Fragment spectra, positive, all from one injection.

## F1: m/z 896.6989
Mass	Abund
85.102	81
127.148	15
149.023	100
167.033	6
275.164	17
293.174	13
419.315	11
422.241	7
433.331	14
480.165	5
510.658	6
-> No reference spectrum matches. No confident formula. Low-mass fragments fit 127.148 C9H19+, 85.102 C6H13+. Retention time: 8.4 min.

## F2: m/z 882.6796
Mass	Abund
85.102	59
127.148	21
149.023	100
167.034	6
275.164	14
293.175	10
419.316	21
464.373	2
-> Ion formula probably C54H92NO8+. This ion alone may not settle the call. Retention time: 8.4 min.
Peak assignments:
85.102: C6H13+
127.148: C9H19+
149.023: C8H5O3+
167.034: C8H7O4+
275.164: C17H23O3+
293.175: C17H25O4+
419.316: C26H43O4+

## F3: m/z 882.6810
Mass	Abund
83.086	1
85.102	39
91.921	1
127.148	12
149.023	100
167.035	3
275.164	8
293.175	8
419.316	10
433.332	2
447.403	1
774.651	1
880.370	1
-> Ion formula probably C54H92NO8+. This ion alone may not settle the call. Retention time: 8.4 min.
Peak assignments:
85.102: C6H13+
127.148: C9H19+
149.023: C8H5O3+
275.164: C17H23O3+
293.175: C17H25O4+
419.316: C26H43O4+

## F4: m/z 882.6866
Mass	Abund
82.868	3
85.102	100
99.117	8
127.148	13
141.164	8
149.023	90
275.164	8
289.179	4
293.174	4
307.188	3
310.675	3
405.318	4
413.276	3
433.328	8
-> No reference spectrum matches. No confident formula. Low-mass fragments fit 141.164 C10H21+, 127.148 C9H19+, 99.117 C7H15+, 85.102 C6H13+. Retention time: 8.7 min.

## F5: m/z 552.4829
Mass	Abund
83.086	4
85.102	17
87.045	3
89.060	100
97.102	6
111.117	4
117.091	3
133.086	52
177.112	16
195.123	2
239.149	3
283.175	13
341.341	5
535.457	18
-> [M+NH4]+ of C30H62O7; a weak lead is CCCCCCCCCCCCCCCCCCOCCOCCOCCOCCOCCOCCO or something close to it. Class: Organooxygen compounds. Retention time: 8.3 min.
Peak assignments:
83.086: C6H11+
85.102: C6H13+
97.102: C7H13+
283.175: C12H27O7+
535.457: C30H63O7+ (loss of NH3)
Ranked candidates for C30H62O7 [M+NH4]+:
CCCCCCCCCCCCCCCCCCOCCOCCOCCOCCOCCOCCO (0.65)
not listed (0.35)

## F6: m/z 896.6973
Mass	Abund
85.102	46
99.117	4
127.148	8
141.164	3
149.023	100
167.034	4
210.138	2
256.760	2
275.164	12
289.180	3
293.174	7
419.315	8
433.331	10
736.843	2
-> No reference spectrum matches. No confident formula. Low-mass fragments fit 127.148 C9H19+, 85.102 C6H13+. Retention time: 8.6 min.

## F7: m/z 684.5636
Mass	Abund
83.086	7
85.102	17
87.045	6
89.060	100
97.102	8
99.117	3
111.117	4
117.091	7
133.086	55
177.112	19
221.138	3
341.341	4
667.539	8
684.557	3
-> [M+NH4]+ of C36H74O10; a weak lead is CCCCCCCCCCCCCCCCCCOCCOCCOCCOCCOCCOCCOCCOCCOCCO or something close to it. Class: Organooxygen compounds. Retention time: 8.4 min.
Peak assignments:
83.086: C6H11+
85.102: C6H13+
87.045: C4H7O2+
97.102: C7H13+
111.117: C8H15+
117.091: C6H13O2+
667.539: C36H75O10+ (loss of NH3)
684.557: C36H78NO10+ precursor
Ranked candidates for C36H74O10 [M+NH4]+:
CCCCCCCCCCCCCCCCCCOCCOCCOCCOCCOCCOCCOCCOCCOCCO (0.53)
not listed (0.47)

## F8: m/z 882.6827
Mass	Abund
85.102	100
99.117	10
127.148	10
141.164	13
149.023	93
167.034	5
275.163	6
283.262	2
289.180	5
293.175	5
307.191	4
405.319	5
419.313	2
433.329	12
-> Ion formula probably C54H92NO8+. This ion alone may not settle the call. Retention time: 8.6 min.
Peak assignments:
85.102: C6H13+
99.117: C7H15+
127.148: C9H19+
141.164: C10H21+
149.023: C8H5O3+
167.034: C8H7O4+
275.163: C17H23O3+
289.180: C18H25O3+
293.175: C17H25O4+
307.191: C18H27O4+
405.319: C22H45O6+
433.329: C27H45O4+

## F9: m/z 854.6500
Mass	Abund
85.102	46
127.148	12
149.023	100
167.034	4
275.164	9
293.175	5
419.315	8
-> [2M+NH4]+ of C26H42O4; a weak lead is Diisononyl phthalate, CC(C)CCCCCCOC(=O)c1ccccc1C(=O)OCCCCCCC(C)C or something close to it. This ion alone may not settle the call. Retention time: 8.4 min.
Peak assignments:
85.102: C6H13+
127.148: C9H19+
149.023: C8H5O3+
167.034: C8H7O4+
275.164: C17H23O3+
293.175: C17H25O4+
419.315: C26H43O4+

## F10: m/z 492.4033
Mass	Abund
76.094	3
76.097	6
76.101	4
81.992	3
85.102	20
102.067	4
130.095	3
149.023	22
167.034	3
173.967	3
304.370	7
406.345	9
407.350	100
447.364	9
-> Ion formula probably C30H54NO4+. A better scan would help confirm this. Retention time: 8.7 min.
Peak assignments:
85.102: C6H13+
149.023: C8H5O3+
406.345: C29H44N+ (loss of CH10O4)
407.350: C26H47O3+ (loss of C4H7NO)

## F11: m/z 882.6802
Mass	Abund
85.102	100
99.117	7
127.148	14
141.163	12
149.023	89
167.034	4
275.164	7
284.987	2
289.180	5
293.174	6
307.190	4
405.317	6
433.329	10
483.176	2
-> Ion formula probably C54H92NO8+. This ion alone may not settle the call. Retention time: 8.6 min.
Peak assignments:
85.102: C6H13+
99.117: C7H15+
127.148: C9H19+
141.163: C10H21+
149.023: C8H5O3+
275.164: C17H23O3+
289.180: C18H25O3+
293.174: C17H25O4+
405.317: C29H41O+
433.329: C27H45O4+

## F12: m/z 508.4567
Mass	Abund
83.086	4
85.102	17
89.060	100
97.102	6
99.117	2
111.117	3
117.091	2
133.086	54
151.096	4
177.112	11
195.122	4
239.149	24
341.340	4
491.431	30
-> [M+NH4]+ of C28H58O6; a weak lead is 2-[2-[2-[2-(2-octadecoxyethoxy)ethoxy]ethoxy]ethoxy]ethanol, CCCCCCCCCCCCCCCCCCOCCOCCOCCOCCOCCO or something close to it. Class: Organooxygen compounds. Retention time: 8.4 min.
Peak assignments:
83.086: C6H11+
85.102: C6H13+
97.102: C7H13+
151.096: C6H15O4+
239.149: C10H23O6+
491.431: C28H59O6+ (loss of NH3)
Ranked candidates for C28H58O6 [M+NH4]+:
2-[2-[2-[2-(2-octadecoxyethoxy)ethoxy]ethoxy]ethoxy]ethanol, CCCCCCCCCCCCCCCCCCOCCOCCOCCOCCOCCO (0.60)
not listed (0.40)

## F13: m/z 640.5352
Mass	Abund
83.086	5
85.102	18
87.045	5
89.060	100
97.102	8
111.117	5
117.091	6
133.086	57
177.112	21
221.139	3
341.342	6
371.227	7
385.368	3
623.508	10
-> [M+NH4]+ of C34H70O9; a weak lead is CCCCCCCCCCCCCCCCCCOCCOCCOCCOCCOCCOCCOCCOCCO or something close to it. Class: Organooxygen compounds. Retention time: 8.4 min.
Peak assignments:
83.086: C6H11+
85.102: C6H13+
87.045: C4H7O2+
97.102: C7H13+
111.117: C8H15+
117.091: C6H13O2+
341.342: C22H45O2+
371.227: C16H35O9+
623.508: C34H71O9+ (loss of NH3)
Ranked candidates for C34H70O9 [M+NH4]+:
CCCCCCCCCCCCCCCCCCOCCOCCOCCOCCOCCOCCOCCOCCO (0.63)
not listed (0.37)

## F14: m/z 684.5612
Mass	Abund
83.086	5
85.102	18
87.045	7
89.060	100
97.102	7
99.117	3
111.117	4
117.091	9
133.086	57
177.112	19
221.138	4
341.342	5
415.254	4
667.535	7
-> [M+NH4]+ of C36H74O10; a weak lead is CCCCCCCCCCCCCCCCCCOCCOCCOCCOCCOCCOCCOCCOCCOCCO or something close to it. Class: Organooxygen compounds. Retention time: 8.3 min.
Peak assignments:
83.086: C6H11+
85.102: C6H13+
87.045: C4H7O2+
97.102: C7H13+
111.117: C8H15+
117.091: C6H13O2+
341.342: C22H45O2+
667.535: C36H75O10+ (loss of NH3)
Ranked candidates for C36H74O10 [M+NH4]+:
CCCCCCCCCCCCCCCCCCOCCOCCOCCOCCOCCOCCOCCOCCOCCO (0.54)
not listed (0.46)

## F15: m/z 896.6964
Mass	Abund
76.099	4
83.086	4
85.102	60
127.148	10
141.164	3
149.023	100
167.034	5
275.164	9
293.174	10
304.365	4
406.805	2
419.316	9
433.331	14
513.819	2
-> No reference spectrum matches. No confident formula. Low-mass fragments fit 127.148 C9H19+, 85.102 C6H13+. Retention time: 8.5 min.

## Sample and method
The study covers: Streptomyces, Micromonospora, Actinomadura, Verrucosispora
Instrument: Q Exactive
Preparation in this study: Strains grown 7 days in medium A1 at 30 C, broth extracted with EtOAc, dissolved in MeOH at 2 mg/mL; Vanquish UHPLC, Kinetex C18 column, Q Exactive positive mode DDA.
This injection: medium: medium A1; method: Q Exactive, C18, positive mode; time: 7 days; extract: ethyl acetate; material: bacterial culture crude extract; strain: PTE-030
Study: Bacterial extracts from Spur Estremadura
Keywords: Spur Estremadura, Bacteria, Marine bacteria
